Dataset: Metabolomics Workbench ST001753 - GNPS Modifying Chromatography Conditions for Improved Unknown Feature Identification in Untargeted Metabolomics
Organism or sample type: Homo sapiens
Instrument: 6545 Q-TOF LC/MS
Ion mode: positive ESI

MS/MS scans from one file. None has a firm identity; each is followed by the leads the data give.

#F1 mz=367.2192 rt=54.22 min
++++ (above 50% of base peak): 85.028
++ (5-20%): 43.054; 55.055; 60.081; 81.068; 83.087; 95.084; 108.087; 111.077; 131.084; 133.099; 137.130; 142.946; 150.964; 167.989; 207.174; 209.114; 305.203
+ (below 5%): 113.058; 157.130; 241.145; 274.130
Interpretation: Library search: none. No formula scored well. By mass alone: 60.081 C3H10N+, 55.055 C4H7+, 43.054 C3H7+.

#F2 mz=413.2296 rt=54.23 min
++++ (above 50% of base peak): 45.034 [C2H5O+]; 57.069 [C4H9+]; 413.230 [C23H34NaO5+ precursor]
+++ (20-50%): 55.054 [C4H7+]; 74.095; 84.045; 124.998; 157.098; 199.069
++ (5-20%): 67.055 [C5H7+]; 81.069 [C6H9+]; 83.085 [C6H11+]; 125.094 [C6H14NaO+]; 130.050; 143.012; 187.034; 243.096; 340.044; 353.714; 355.220; 377.208; 396.109
Interpretation: Ion formula probably C23H34NaO5+. Estimated probability 0.66.
Possible structures for C23H34O5 [M+Na]+ (probability): Treprostinil, CCCCCC(O)CCC1C(O)CC2Cc3c(cccc3OCC(=O)O)CC21: 0.10 | other: 0.90

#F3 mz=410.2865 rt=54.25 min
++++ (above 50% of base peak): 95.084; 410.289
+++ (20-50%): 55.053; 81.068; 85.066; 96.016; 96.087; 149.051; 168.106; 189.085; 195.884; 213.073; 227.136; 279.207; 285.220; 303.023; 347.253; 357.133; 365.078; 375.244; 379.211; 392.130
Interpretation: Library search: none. No formula scored well. By mass alone: 85.066 C5H9O+, 55.053 C4H7+.

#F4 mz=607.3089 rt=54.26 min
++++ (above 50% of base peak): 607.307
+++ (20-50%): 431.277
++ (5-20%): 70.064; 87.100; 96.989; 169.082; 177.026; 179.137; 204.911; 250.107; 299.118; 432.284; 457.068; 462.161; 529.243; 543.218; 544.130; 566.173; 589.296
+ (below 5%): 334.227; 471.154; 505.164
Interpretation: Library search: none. No formula scored well. Precursor loses H2O to 589.296, C6H8O6 to 431.277. By mass alone: 70.064 C4H8N+. Often a marker: 70.064 (proline immonium); isomers are possible.

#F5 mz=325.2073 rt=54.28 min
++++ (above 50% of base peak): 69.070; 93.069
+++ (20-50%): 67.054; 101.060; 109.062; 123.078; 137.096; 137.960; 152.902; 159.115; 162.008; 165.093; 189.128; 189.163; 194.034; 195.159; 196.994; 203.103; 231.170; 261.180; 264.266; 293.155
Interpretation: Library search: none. No formula scored well. By mass alone: 69.070 C5H9+, 67.054 C5H7+.

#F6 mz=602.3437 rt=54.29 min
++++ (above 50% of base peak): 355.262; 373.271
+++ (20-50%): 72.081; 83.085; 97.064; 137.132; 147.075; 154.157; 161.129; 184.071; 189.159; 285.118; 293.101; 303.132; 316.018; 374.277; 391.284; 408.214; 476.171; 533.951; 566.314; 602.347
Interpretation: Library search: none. No formula scored well. By mass alone: 147.075 C5H11N2O3+, 137.132 C10H17+, 83.085 C6H11+, 72.081 C4H10N+.

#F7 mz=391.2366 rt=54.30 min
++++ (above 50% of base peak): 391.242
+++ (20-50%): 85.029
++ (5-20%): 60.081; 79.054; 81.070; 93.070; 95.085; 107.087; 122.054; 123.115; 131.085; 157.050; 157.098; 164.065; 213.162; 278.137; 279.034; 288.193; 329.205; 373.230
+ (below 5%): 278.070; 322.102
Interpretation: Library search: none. No formula scored well. By mass alone: 131.085 C10H11+, 93.070 C7H9+, 85.029 C4H5O2+, 81.070 C6H9+, 79.054 C6H7+, 60.081 C3H10N+. Often a marker: 85.029 (the acylcarnitine marker); isomers are possible.

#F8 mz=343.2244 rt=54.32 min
++++ (above 50% of base peak): 85.028 [C4H5O2+]
++ (5-20%): 60.081 [C3H10N+]; 285.204 [C16H29O4+]
+ (below 5%): 57.070; 81.069; 85.100; 144.100; 183.173 [C12H23O+]
Interpretation: C17H31N2O5+; most likely C17H30N2O5 as [M+H]+. No structure assigned. Estimated probability 0.73.
Possible structures for C17H30N2O5 [M+H]+ (probability): CCCCCC1=NOC(CC(=O)OC(CC(=O)[O-])C[N+](C)(C)C)C1 (in silico): 0.15 | other: 0.85

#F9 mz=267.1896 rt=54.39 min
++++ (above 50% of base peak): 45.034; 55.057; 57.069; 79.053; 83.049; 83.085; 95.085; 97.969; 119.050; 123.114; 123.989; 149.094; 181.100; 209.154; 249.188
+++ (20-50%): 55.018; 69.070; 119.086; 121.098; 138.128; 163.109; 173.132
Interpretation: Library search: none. No formula scored well. By mass alone: 138.128 C9H16N+, 119.086 C9H11+, 83.085 C6H11+, 69.070 C5H9+, 57.069 C4H9+, 55.018 C3H3O+, 45.034 C2H5O+.

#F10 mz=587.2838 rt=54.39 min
++++ (above 50% of base peak): 217.030 [C6H10NaO7+]
+++ (20-50%): 199.019; 587.280 [C30H44NaO10+ precursor]
++ (5-20%): 72.082; 103.013; 111.040; 173.083; 181.007; 225.121; 255.197; 287.182 [C13H28NaO5+]; 329.197 [C17H29O6+]; 360.023; 411.249 [C24H36NaO4+]; 411.289; 467.318; 506.077; 524.646; 524.869; 527.312; 547.086; 569.205
Interpretation: Ion formula probably C30H44NaO10+. Estimated probability 0.81.

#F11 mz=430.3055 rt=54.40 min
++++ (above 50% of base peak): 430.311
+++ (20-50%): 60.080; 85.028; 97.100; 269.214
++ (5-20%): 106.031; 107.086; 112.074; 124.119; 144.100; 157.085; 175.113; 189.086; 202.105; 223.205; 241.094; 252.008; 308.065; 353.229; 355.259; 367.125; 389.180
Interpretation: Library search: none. No formula scored well. By mass alone: 107.086 C8H11+, 97.100 C7H13+, 85.028 C4H5O2+, 60.080 C3H10N+. Often a marker: 85.028 (the acylcarnitine marker); isomers are possible.

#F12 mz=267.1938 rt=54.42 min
++++ (above 50% of base peak): 43.018 [C2H3O+]; 95.086 [C7H11+]
+++ (20-50%): 45.034 [C2H5O+]; 81.071 [C6H9+]; 83.086 [C6H11+]; 91.054 [C7H7+]; 97.102 [C7H13+]; 121.102 [C9H13+]; 135.105; 145.101 [C11H13+]; 165.053; 167.068; 191.114; 194.109
++ (5-20%): 57.071; 85.065 [C5H9O+]; 109.101 [C8H13+]; 111.984; 119.048; 157.099; 180.057; 195.114
Interpretation: Ion formula probably C16H27O3+. The call may need more than this one scan. Estimated probability 0.57.

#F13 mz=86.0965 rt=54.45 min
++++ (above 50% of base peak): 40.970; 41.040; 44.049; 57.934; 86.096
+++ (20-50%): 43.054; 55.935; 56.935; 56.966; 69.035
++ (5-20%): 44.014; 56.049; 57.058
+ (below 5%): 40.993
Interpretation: Ion formula probably C5H12N+. The call may need more than this one scan.

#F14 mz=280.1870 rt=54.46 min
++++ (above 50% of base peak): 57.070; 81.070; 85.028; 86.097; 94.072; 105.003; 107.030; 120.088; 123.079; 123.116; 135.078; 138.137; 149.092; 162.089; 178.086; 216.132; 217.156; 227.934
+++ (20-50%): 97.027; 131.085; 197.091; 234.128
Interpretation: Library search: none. No formula scored well. By mass alone: 86.097 C5H12N+, 85.028 C4H5O2+, 81.070 C6H9+, 57.070 C4H9+.

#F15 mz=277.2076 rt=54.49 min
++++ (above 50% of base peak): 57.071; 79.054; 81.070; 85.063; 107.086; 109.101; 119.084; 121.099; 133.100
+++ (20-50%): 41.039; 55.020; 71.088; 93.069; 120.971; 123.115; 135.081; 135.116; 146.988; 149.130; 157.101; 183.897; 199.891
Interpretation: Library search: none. No formula scored well. By mass alone: 57.071 C4H9+, 41.039 C3H5+.

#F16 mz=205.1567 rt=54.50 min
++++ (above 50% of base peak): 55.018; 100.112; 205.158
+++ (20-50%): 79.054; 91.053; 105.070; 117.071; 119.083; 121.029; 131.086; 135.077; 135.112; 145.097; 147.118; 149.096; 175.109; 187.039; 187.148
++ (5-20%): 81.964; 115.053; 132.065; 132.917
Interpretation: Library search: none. No formula scored well. By mass alone: 131.086 C10H11+, 105.070 C8H9+, 79.054 C6H7+, 55.018 C3H3O+.

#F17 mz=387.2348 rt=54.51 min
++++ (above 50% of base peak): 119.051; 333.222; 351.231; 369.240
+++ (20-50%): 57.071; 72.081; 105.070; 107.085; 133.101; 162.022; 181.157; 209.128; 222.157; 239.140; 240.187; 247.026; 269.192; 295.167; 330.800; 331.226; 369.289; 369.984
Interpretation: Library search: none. No formula scored well. By mass alone: 133.101 C10H13+, 107.085 C8H11+, 105.070 C8H9+, 72.081 C4H10N+, 57.071 C4H9+.

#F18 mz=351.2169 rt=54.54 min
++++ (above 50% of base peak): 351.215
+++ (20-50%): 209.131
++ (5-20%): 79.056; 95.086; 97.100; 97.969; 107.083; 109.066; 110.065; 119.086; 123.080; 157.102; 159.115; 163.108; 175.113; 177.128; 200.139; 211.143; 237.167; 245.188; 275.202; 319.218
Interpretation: C20H31O5+; most likely C20H30O5 as [M+H]+. No structure assigned.

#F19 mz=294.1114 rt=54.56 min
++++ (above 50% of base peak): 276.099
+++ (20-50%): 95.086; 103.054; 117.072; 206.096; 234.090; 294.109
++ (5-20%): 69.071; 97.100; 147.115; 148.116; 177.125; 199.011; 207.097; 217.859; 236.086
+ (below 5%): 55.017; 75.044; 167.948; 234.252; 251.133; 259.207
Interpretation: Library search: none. No formula scored well. Precursor loses H2O to 276.099, C2H4O2 to 234.090. By mass alone: 103.054 C8H7+, 97.100 C7H13+, 95.086 C7H11+, 69.071 C5H9+.

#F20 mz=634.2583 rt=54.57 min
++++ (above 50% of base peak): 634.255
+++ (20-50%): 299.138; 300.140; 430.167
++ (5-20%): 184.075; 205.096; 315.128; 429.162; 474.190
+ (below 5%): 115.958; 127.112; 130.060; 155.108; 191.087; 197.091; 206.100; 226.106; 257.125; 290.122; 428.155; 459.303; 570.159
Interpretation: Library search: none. No formula scored well. By mass alone: 127.112 C8H15O+.

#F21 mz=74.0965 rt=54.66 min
++++ (above 50% of base peak): 46.066 [C2H8N+]
+++ (20-50%): 44.051
++ (5-20%): 42.035; 43.007; 56.051; 74.095 [C4H12N+ precursor]
+ (below 5%): 41.959; 44.991; 46.097; 46.104
Interpretation: Ion formula C4H12N+; adduct and structure open. Possibly formed in the source. Estimated probability 0.97.

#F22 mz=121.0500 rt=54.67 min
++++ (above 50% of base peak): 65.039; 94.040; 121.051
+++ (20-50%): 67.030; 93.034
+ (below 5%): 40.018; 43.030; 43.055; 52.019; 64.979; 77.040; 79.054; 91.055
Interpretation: Ion formula probably C5H5N4+. The call may need more than this one scan.
